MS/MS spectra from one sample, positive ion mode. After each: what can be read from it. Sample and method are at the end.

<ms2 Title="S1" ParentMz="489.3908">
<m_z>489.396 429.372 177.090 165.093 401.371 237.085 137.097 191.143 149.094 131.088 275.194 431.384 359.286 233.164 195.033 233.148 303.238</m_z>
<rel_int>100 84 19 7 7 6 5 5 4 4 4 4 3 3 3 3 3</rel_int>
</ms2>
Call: Tentative composition C31H53O4+. This scan alone may not settle the call. Confidence 0.76. Eluted at 5.8 min.
Fragment ions: 137.097 C9H13O+ | 177.090 C11H13O2+ | 191.143 C13H19O+ | 429.372 C29H49O2+ | 489.396 precursor

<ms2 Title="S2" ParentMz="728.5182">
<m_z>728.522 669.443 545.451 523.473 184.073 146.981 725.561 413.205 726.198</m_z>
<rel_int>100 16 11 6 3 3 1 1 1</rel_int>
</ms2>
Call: Likely formula C38H76NO8P ([M+Na]+, ion C38H76NNaO8P+). Class: Glycerophospholipids. Confidence 0.74. Eluted at 6.1 min.
Fragment ions: 146.981 C2H5NaO4P+ | 669.443 C35H67NaO8P+ | 728.522 precursor

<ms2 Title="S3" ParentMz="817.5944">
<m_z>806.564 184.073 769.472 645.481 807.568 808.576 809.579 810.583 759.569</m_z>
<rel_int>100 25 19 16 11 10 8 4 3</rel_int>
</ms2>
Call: Tentative composition C48H83NO7P+. The selected precursor is its M+1 isotope peak. Eluted at 6.2 min.

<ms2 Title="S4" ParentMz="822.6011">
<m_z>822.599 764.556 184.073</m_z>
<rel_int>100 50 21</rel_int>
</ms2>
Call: Tentative composition C47H85NO8P+. Eluted at 6.2 min.
Fragment ions: 184.073 C5H15NO4P+ | 764.556 C44H79NO7P+ | 822.599 precursor

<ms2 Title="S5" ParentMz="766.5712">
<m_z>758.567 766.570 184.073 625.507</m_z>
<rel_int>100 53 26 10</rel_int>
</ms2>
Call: Composition C44H81NO7P+; not identified further. Much of the strong signal is not assigned to this ion. Eluted at 6.3 min.

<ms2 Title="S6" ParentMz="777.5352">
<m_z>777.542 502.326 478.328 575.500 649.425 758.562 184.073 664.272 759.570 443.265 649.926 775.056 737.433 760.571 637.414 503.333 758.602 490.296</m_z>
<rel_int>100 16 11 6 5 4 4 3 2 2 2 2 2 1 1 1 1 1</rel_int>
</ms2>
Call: Tentatively the lipid PS 34:2 (C40H74NO10P, [M+NH4]+). This scan alone may not settle the call. Confidence 0.63. Eluted at 6.3 min.
Fragment ions: 184.073 C5H15NO4P+ | 478.328 C24H49NO6P+ | 490.296 C24H45NO7P+ | 649.425 C37H62O7P+ | 777.542 precursor

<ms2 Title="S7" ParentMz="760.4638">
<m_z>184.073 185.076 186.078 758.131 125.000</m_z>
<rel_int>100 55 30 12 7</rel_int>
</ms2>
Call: Likely the lipid PE O-36:6 (C41H72NO7P, [M+K]+). This ion alone may not settle the call. Confidence 0.79. Eluted at 6.4 min.

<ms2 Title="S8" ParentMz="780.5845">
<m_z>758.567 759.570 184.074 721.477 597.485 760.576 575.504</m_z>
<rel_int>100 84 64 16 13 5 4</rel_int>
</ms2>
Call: Tentative composition C43H84NNaO7P+. This spectrum alone may not be enough to confirm it. Eluted at 6.5 min.

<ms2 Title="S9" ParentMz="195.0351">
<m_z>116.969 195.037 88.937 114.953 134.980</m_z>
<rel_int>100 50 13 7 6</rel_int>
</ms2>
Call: Likely inorganic or metal-containing ion. Confidence 0.80. Eluted at 6.6 min.

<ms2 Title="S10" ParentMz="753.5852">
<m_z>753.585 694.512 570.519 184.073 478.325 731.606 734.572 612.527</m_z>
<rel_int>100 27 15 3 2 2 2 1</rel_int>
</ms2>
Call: Likely the lipid SM 36:1;O2 (C41H83N2O6P, [M+Na]+). Confidence 0.88. Eluted at 6.7 min.
Fragment ions: 478.325 C22H50NNaO6P+ | 694.512 C38H74NNaO6P+ | 753.585 precursor

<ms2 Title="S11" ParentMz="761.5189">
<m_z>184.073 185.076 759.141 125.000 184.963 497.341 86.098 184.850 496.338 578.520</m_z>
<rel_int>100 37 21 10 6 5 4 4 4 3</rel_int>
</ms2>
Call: Likely the lipid SM 38:8;O3 (C43H73N2O7P, [M+H]+). Confidence 0.73. Eluted at 6.8 min.
Fragment ions: 125.000 C2H6O4P+ | 184.073 C5H15NO4P+

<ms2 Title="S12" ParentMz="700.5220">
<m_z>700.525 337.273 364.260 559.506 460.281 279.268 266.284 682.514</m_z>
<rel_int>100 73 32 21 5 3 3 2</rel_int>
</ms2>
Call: Tentatively the lipid PE O-34:3 (C39H74NO7P, [M+H]+). Confidence 0.58. Eluted at 6.8 min.
Fragment ions: 279.268 C19H35O+ | 337.273 C21H37O3+ | 364.260 C18H39NO4P+ | 460.281 C23H43NO6P+ | 559.506 C37H67O3+ | 700.525 precursor

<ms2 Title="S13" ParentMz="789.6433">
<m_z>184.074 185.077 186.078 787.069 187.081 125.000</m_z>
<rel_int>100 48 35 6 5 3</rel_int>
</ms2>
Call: Tentative composition C44H90N2O7P+. This scan alone may not settle the call. Confidence 0.72. Eluted at 7.0 min.
Fragment ions: 184.074 C5H15NO4P+ | 186.078 C11H10N2O+•

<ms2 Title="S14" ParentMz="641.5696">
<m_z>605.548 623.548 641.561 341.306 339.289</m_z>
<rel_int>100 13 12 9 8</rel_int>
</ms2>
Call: Tentative composition C39H77O6+. Eluted at 7.1 min.
Fragment ions: 339.289 C21H39O3+ | 341.306 C21H41O3+ | 605.548 C39H73O4+

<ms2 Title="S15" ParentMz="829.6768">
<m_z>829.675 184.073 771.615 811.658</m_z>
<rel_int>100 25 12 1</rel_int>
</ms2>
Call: Likely formula C47H93N2O7P ([M+H]+, ion C47H94N2O7P+). This scan alone may not settle the call. Confidence 0.86. Eluted at 7.1 min.
Fragment ions: 184.073 C5H15NO4P+ | 829.675 precursor

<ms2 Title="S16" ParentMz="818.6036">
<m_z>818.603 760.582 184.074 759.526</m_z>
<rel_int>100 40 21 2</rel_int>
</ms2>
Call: Likely the lipid PC O-40:7 (C48H84NO7P, [M+H]+). Confidence 0.83. Eluted at 7.1 min.
Fragment ions: 184.074 C5H15NO4P+ | 760.582 C46H81O6P+• | 818.603 precursor

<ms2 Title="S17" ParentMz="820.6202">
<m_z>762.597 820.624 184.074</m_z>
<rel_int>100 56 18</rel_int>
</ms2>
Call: Likely the lipid PC O-40:6 (C48H86NO7P, [M+H]+). Confidence 0.81. Eluted at 7.3 min.
Fragment ions: 184.074 C5H15NO4P+ | 762.597 C46H83O6P+• | 820.624 precursor

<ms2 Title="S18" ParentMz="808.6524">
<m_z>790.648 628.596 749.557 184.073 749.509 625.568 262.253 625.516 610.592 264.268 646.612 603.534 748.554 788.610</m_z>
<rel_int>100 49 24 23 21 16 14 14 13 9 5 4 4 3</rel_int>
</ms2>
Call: Mass differences fit H2O to 790.648, C6H12O6 to 628.596. Eluted at 7.6 min.

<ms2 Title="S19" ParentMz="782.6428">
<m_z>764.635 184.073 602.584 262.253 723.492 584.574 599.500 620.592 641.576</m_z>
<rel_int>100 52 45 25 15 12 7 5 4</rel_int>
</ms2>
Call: Mass differences fit H2O to 764.635, C6H12O6 to 602.584. Eluted at 7.6 min.

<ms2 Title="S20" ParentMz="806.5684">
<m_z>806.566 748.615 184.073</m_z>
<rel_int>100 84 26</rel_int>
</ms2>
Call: Tentative composition C46H81NO8P+. This spectrum alone may not be enough to confirm it. Eluted at 7.7 min.

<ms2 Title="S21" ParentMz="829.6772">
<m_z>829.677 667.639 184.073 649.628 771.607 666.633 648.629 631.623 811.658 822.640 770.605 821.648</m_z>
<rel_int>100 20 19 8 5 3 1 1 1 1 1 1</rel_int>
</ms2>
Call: Tentatively the lipid SM 42:2;O3 (C47H93N2O7P, [M+H]+). Confidence 0.62. Eluted at 7.7 min.
Fragment ions: 184.073 C5H15NO4P+ | 648.629 C42H82NO3+ | 771.607 C43H84N2O7P+ | 829.677 precursor

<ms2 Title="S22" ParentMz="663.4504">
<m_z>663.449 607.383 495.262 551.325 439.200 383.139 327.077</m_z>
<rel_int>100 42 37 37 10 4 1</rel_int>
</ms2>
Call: Composition C42H64O4P+; not identified further. This scan alone may not settle the call. Eluted at 7.7 min.

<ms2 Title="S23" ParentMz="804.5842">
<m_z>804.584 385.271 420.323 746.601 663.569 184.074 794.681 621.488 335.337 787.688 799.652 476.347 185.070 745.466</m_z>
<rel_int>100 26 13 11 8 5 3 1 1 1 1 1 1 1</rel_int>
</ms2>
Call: Mass differences fit C2H8NO4P to 663.569. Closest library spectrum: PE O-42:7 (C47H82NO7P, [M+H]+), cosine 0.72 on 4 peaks; too weak to name it. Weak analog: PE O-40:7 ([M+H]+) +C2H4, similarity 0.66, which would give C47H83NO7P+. Eluted at 7.8 min.

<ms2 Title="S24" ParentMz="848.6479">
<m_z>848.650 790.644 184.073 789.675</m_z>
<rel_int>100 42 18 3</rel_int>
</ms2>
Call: Tentative composition C50H91NO7P+. Confidence 0.65. Eluted at 7.8 min.
Fragment ions: 184.073 C5H15NO4P+ | 790.644 C48H89NO5P+ | 848.650 precursor

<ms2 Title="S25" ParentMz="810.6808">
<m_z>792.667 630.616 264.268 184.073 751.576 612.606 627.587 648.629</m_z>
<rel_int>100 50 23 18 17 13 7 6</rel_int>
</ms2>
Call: Tentatively the lipid HexCer 42:2;O2 (C48H91NO8, [M+H]+). Confidence 0.55. Eluted at 8.0 min.
Fragment ions: 184.073 C9H12O4+• | 264.268 C18H34N+ | 630.616 C42H80NO2+ | 648.629 C42H82NO3+ | 792.667 C48H90NO7+

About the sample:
Organism or sample type: Homo sapiens
Method: positive mode QTOF
Material: fasted plasma
Clinical group: healthy control
Dataset: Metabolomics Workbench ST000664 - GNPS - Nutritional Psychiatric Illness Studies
